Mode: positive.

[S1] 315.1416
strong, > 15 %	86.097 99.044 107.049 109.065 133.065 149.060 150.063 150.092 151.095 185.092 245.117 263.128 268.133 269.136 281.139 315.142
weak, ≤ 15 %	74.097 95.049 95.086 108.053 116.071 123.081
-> Precursor loses CH2O2 to 269.136. Small ions: 150.092 C9H12NO+, 123.081 C8H11O+, 116.071 C5H10NO2+, 109.065 C7H9O+, 107.049 C7H7O+, 99.044 C5H7O2+, 95.086 C7H11+, 95.049 C6H7O+, 86.097 C5H12N+, 74.097 C4H12N+. Formula: undetermined. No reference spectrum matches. Eluted at 166 s.

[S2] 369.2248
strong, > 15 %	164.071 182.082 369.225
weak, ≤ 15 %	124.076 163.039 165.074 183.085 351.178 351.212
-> Tentative composition C18H34NaO6+. A better scan would help confirm this. Eluted at 163 s.

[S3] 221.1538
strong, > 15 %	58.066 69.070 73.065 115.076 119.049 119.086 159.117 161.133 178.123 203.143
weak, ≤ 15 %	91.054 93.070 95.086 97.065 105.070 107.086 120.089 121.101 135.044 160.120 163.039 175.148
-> C14H21O2+; most likely C14H20O2 as [M+H]+. No structure assigned. Eluted at 170 s.
Peaks: 69.070 = C5H9+ | 73.065 = C4H9O+ | 91.054 = C7H7+ | 93.070 = C7H9+ | 95.086 = C7H11+ | 97.065 = C6H9O+ | 105.070 = C8H9+ | 107.086 = C8H11+ | 115.076 = C6H11O2+ | 119.049 = C8H7O+ | 119.086 = C9H11+ | 121.101 = C9H13+ | 135.044 = C8H7O2+ loss of C6H14 | 159.117 = C12H15+ loss of C2H6O2 | 161.133 = C12H17+ loss of C2H4O2 | 175.148 = C13H19+ loss of CH2O2 | 203.143 = C14H19O+ loss of H2O

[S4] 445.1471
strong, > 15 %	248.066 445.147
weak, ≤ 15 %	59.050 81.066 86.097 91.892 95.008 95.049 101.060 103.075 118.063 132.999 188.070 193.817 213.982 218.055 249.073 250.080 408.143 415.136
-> Precursor loses CH2O to 415.136. Small ions: 103.075 C5H11O2+, 101.060 C5H9O2+, 95.049 C6H7O+, 86.097 C5H12N+, 59.050 C3H7O+. Formula: undetermined. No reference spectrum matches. Eluted at 165 s.

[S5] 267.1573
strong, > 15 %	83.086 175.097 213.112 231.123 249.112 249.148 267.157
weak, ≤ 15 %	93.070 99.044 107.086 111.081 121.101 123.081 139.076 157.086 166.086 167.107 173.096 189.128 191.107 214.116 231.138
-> C13H24NaO4+; most likely C13H24O4 as [M+Na]+. No structure assigned. A better scan would help confirm this. Eluted at 160 s.
Peaks: 83.086 = C6H11+ | 93.070 = C7H9+ | 99.044 = C5H7O2+ | 107.086 = C8H11+ | 111.081 = C7H11O+ | 121.101 = C9H13+ | 123.081 = C8H11O+ | 139.076 = C8H11O2+ | 157.086 = C8H13O3+ | 167.107 = C10H15O2+ | 175.097 = C8H15O4+ loss of C5H9Na | 189.128 = C13H17O+ loss of H7NaO3 | 267.157 = C13H24NaO4+ (precursor)

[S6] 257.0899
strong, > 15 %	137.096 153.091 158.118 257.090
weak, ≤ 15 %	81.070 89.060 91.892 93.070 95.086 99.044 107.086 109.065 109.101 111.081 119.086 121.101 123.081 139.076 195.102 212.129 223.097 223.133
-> Tentative composition C12H14N2NaO3+. Eluted at 168 s.
Peaks: 81.070 = C6H9+ | 93.070 = C7H9+ | 95.086 = C7H11+ | 99.044 = C5H7O2+ | 107.086 = C8H11+ | 109.065 = C7H9O+ | 109.101 = C8H13+ | 111.081 = C7H11O+ | 119.086 = C9H11+ | 121.101 = C9H13+ | 123.081 = C8H11O+ | 137.096 = C9H13O+ | 139.076 = C8H11O2+ | 153.091 = C9H13O2+ | 257.090 = C12H14N2NaO3+ (precursor)

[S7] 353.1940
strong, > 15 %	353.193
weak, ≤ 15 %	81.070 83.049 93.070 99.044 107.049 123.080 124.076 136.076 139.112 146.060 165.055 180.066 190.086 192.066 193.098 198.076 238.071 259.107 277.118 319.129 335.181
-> Tentative composition C17H30NaO6+. Another ion of the same compound would help confirm this. Eluted at 167 s.

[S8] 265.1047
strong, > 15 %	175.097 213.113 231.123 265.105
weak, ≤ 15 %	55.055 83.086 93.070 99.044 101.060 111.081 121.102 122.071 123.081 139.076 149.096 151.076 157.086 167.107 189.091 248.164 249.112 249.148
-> C12H18NaO5+; most likely C12H18O5 as [M+Na]+. No structure assigned. Eluted at 161 s.
Peaks: 55.055 = C4H7+ | 83.086 = C6H11+ | 93.070 = C7H9+ | 99.044 = C5H7O2+ | 101.060 = C5H9O2+ | 111.081 = C7H11O+ | 121.102 = C9H13+ | 123.081 = C8H11O+ | 139.076 = C8H11O2+ | 149.096 = C10H13O+ | 151.076 = C9H11O2+ | 157.086 = C8H13O3+ | 167.107 = C10H15O2+ loss of C2H3NaO3 | 175.097 = C8H15O4+ loss of C4H3NaO | 189.091 = C12H13O2+ loss of H5NaO3 | 213.113 = C11H17O4+ loss of CHNaO | 265.105 = C12H18NaO5+ (precursor)

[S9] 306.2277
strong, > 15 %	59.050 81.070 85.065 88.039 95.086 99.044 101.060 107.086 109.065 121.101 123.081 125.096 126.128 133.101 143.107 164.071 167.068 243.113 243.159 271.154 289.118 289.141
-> Tentative composition C15H32NO5+. Eluted at 167 s.
Peaks: 59.050 = C3H7O+ | 81.070 = C6H9+ | 85.065 = C5H9O+ | 95.086 = C7H11+ | 99.044 = C5H7O2+ | 101.060 = C5H9O2+ | 107.086 = C8H11+ | 109.065 = C7H9O+ | 121.101 = C9H13+ | 123.081 = C8H11O+ | 125.096 = C8H13O+ | 133.101 = C10H13+ | 143.107 = C8H15O2+ | 243.159 = C13H23O4+ loss of C2H9NO

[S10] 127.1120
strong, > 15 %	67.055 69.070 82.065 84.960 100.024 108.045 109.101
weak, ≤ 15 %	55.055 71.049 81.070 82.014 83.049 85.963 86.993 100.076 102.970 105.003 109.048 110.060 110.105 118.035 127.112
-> C8H15O+; most likely C8H14O as [M+H]+. No structure assigned. Eluted at 170 s.
Ranked candidates for C8H14O [M+H]+: sulcatone, CC(=O)CCC=C(C)C (8%) | 5-Octen-2-one, CCC=CCCC(C)=O (8%) | 5-Methyl-5-hepten-2-one, CC=C(C)CCC(C)=O (5%) | something else (79%)
Peaks: 55.055 = C4H7+ loss of C4H8O | 67.055 = C5H7+ loss of C3H8O | 69.070 = C5H9+ loss of C3H6O | 71.049 = C4H7O+ loss of C4H8 | 81.070 = C6H9+ loss of C2H6O | 83.049 = C5H7O+ loss of C3H8 | 109.101 = C8H13+ loss of H2O | 127.112 = C8H15O+ (precursor)

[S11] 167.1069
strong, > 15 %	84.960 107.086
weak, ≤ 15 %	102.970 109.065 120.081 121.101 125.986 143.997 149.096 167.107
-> C10H15O2+; most likely C10H14O2 as [M+H]+. No structure assigned. Much of the strong signal is not assigned to this ion. Eluted at 163 s.

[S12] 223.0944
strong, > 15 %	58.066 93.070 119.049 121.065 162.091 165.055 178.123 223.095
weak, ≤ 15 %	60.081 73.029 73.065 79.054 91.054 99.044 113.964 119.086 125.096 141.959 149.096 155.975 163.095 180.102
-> C10H16NaO4+; most likely C10H16O4 as [M+Na]+. No structure assigned. Eluted at 165 s.

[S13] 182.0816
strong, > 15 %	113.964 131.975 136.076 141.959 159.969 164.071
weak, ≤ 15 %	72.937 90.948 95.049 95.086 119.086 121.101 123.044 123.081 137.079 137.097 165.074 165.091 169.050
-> C9H12NO3+; most likely C9H11NO3 as [M+H]+. No structure assigned. Eluted at 163 s.
Peaks: 95.049 = C6H7O+ loss of C3H5NO2 | 95.086 = C7H11+ loss of C2HNO3 | 123.044 = C7H7O2+ loss of C2H5NO | 123.081 = C8H11O+ loss of CHNO2 | 136.076 = C8H10NO+ loss of CH2O2 | 164.071 = C9H10NO2+ loss of H2O

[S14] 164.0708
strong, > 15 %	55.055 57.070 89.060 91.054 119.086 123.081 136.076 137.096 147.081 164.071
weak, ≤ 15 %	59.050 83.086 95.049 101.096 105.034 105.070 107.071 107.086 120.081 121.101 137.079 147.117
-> The ion is C9H10NO2+. Eluted at 164 s.

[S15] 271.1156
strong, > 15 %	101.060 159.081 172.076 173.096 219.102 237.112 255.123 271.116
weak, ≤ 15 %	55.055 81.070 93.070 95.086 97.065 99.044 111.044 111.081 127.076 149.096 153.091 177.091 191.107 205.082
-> The ion is C11H20NaO6+. Another ion of the same compound would help confirm this. Eluted at 162 s.
Peaks: 55.055 = C4H7+ | 81.070 = C6H9+ | 93.070 = C7H9+ | 95.086 = C7H11+ | 97.065 = C6H9O+ | 99.044 = C5H7O2+ | 101.060 = C5H9O2+ | 111.044 = C6H7O2+ | 111.081 = C7H11O+ | 127.076 = C7H11O2+ | 149.096 = C10H13O+ | 153.091 = C9H13O2+ | 177.091 = C11H13O2+ loss of H7NaO4 | 271.116 = C11H20NaO6+ (precursor)

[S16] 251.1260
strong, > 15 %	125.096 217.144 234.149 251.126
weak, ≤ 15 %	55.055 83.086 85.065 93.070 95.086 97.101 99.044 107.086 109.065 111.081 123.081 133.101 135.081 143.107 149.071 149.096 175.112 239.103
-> C12H20NaO4+; most likely C12H20O4 as [M+Na]+. No structure assigned. Eluted at 160 s.
Peaks: 55.055 = C4H7+ | 83.086 = C6H11+ | 85.065 = C5H9O+ | 93.070 = C7H9+ | 95.086 = C7H11+ | 97.101 = C7H13+ | 99.044 = C5H7O2+ | 107.086 = C8H11+ | 109.065 = C7H9O+ | 111.081 = C7H11O+ | 123.081 = C8H11O+ | 125.096 = C8H13O+ | 133.101 = C10H13+ | 135.081 = C9H11O+ | 143.107 = C8H15O2+ | 149.096 = C10H13O+ | 175.112 = C12H15O+ loss of H5NaO3 | 251.126 = C12H20NaO4+ (precursor)

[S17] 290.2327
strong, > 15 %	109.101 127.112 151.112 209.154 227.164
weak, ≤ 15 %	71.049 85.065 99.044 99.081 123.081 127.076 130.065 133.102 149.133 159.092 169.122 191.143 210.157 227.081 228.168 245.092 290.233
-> C15H32NO4+; most likely C15H28O4 as [M+NH4]+. No structure assigned. Eluted at 169 s.
Peaks: 71.049 = C4H7O+ | 85.065 = C5H9O+ | 99.044 = C5H7O2+ | 99.081 = C6H11O+ | 109.101 = C8H13+ | 123.081 = C8H11O+ | 127.076 = C7H11O2+ | 127.112 = C8H15O+ | 133.102 = C10H13+ | 149.133 = C11H17+ | 151.112 = C10H15O+ | 191.143 = C13H19O+ loss of C2H13NO3 | 209.154 = C13H21O2+ loss of C2H11NO2 | 227.164 = C13H23O3+ loss of C2H9NO | 290.233 = C15H32NO4+ (precursor)

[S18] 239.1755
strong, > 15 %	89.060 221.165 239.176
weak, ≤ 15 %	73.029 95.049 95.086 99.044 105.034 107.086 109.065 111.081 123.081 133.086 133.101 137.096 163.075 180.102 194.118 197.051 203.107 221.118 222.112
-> Tentative composition C13H23N2O2+. Eluted at 159 s.
Peaks: 73.029 = C3H5O2+ | 95.049 = C6H7O+ | 95.086 = C7H11+ | 99.044 = C5H7O2+ | 105.034 = C7H5O+ | 107.086 = C8H11+ | 109.065 = C7H9O+ | 111.081 = C7H11O+ | 123.081 = C8H11O+ | 133.101 = C10H13+ | 137.096 = C9H13O+ | 180.102 = C10H14NO2+ loss of C3H9N | 194.118 = C11H16NO2+ loss of C2H7N | 221.165 = C13H21N2O+ loss of H2O | 239.176 = C13H23N2O2+ (precursor)

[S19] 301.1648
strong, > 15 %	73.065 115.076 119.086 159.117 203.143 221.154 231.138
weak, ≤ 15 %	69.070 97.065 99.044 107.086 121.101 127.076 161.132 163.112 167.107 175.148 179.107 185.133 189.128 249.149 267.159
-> C15H25O6+; most likely C15H24O6 as [M+H]+. No structure assigned. Eluted at 169 s.
Peaks: 69.070 = C5H9+ | 73.065 = C4H9O+ | 97.065 = C6H9O+ | 99.044 = C5H7O2+ | 107.086 = C8H11+ | 115.076 = C6H11O2+ | 119.086 = C9H11+ | 121.101 = C9H13+ | 127.076 = C7H11O2+ | 159.117 = C12H15+ | 161.132 = C12H17+ | 163.112 = C11H15O+ | 167.107 = C10H15O2+ | 175.148 = C13H19+ | 179.107 = C11H15O2+ | 185.133 = C14H17+ | 189.128 = C13H17O+ | 203.143 = C14H19O+ loss of CH6O5 | 221.154 = C14H21O2+ loss of CH4O4

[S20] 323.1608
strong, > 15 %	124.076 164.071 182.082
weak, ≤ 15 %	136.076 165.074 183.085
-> Tentative composition C16H23N2O5+. Eluted at 162 s.
Peaks: 124.076 = C7H10NO+ | 136.076 = C8H10NO+ | 164.071 = C9H10NO2+ | 182.082 = C9H12NO3+

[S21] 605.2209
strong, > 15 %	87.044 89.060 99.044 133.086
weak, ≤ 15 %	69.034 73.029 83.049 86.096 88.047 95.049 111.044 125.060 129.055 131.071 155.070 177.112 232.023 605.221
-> [M+Na]+ of C28H38O13; a weak lead is Lyoniresinol 9'-glucoside, COc1cc(C2c3c(cc(OC)c(O)c3OC)CC(CO)C2COC2OC(CO)C(O)C(O)C2O)cc(OC)c1O or something close to it. Class: Lignan glycosides. Another ion of the same compound would help confirm this. Eluted at 162 s.
Peaks: 69.034 = C4H5O+ | 73.029 = C3H5O2+ | 83.049 = C5H7O+ | 87.044 = C4H7O2+ | 89.060 = C4H9O2+ | 95.049 = C6H7O+ | 99.044 = C5H7O2+ | 111.044 = C6H7O2+ | 125.060 = C7H9O2+ | 129.055 = C6H9O3+ | 131.071 = C6H11O3+ | 133.086 = C6H13O3+ | 155.070 = C8H11O3+ | 177.112 = C8H17O4+ | 605.221 = C28H38NaO13+ (precursor)

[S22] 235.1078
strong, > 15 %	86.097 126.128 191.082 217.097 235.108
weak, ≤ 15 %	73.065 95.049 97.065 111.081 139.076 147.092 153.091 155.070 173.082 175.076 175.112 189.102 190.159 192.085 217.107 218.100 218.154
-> The ion is C12H15N2O3+. A better scan would help confirm this. Eluted at 168 s.
Peaks: 73.065 = C4H9O+ | 95.049 = C6H7O+ | 97.065 = C6H9O+ | 111.081 = C7H11O+ | 139.076 = C8H11O2+ loss of C4H4N2O | 147.092 = C9H11N2+ loss of C3H4O3 | 153.091 = C9H13O2+ loss of C3H2N2O | 155.070 = C8H11O3+ loss of C4H4N2 | 175.076 = C11H11O2+ loss of CH4N2O | 189.102 = C11H13N2O+ loss of CH2O2 | 191.082 = C10H11N2O2+ loss of C2H4O | 217.097 = C12H13N2O2+ loss of H2O | 235.108 = C12H15N2O3+ (precursor)

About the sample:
Species: Homo sapiens
Instrument: Q Exactive
Study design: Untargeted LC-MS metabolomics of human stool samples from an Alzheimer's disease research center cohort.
Material: stool
Study: U19 Stanford ADRC Samples
Keywords: metabolomics, stool samples
